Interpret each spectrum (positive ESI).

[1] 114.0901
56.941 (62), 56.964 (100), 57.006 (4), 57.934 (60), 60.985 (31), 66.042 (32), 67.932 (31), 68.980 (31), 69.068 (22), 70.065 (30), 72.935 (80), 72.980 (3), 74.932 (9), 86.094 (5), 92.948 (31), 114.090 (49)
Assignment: Tentative composition C6H12NO+. A better scan would help confirm this. Much of the strong signal is not assigned to this ion. Observed at 18.4 min.

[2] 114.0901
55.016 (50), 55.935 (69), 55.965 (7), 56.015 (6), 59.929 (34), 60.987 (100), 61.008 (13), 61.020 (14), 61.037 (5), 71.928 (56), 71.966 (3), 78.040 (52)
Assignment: The ion is C6H12NO+. A better scan would help confirm this. Much of the strong signal is not assigned to this ion. Observed at 18.4 min.

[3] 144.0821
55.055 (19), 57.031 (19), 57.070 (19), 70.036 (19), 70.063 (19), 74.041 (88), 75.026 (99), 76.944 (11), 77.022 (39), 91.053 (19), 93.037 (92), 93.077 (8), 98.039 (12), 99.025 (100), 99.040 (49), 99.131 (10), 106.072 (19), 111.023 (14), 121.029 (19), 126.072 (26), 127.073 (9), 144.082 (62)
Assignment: Precursor loses H2O to 126.072, C2H7N to 99.025. Small ions: 57.070 C4H9+. Observed at 18.4 min.

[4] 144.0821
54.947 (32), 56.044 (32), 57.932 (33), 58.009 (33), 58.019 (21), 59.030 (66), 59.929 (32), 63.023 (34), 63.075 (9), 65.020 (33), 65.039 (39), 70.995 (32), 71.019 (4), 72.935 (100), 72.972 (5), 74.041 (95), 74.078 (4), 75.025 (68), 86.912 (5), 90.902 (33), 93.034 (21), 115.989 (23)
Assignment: Small ions: 65.039 C5H5+, 63.023 C5H3+. Observed at 18.4 min.

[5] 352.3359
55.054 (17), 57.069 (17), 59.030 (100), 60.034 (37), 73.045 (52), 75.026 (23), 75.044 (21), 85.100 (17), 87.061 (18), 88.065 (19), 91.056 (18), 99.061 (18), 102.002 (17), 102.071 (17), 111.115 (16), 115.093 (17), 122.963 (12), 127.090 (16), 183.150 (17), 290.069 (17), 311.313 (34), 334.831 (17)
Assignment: Small ions: 111.115 C8H15+, 85.100 C6H13+, 75.044 C3H7O2+, 57.069 C4H9+, 55.054 C4H7+. Observed at 18.5 min.

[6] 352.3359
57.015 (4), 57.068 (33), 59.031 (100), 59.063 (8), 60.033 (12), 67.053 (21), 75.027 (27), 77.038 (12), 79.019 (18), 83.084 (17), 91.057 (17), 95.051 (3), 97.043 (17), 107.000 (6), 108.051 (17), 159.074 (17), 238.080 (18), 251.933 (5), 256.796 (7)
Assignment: Small ions: 83.084 C6H11+, 77.038 C6H5+. Observed at 18.5 min.

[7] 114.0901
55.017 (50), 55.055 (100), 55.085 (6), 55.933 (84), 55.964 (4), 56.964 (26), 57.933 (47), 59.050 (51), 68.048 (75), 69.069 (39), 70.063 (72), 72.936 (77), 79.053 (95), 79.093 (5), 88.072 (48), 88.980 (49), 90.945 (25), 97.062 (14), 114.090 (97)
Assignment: Likely formula C6H11NO ([M+H]+, ion C6H12NO+). Observed at 18.5 min.

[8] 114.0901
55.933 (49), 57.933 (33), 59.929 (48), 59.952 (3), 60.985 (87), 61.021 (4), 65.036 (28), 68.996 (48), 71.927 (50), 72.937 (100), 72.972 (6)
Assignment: Likely inorganic or metal-containing ion. Observed at 18.5 min.

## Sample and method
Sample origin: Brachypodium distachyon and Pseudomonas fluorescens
MS platform: 6520 Quadrupole Time-of-Flight LC/MS
Sample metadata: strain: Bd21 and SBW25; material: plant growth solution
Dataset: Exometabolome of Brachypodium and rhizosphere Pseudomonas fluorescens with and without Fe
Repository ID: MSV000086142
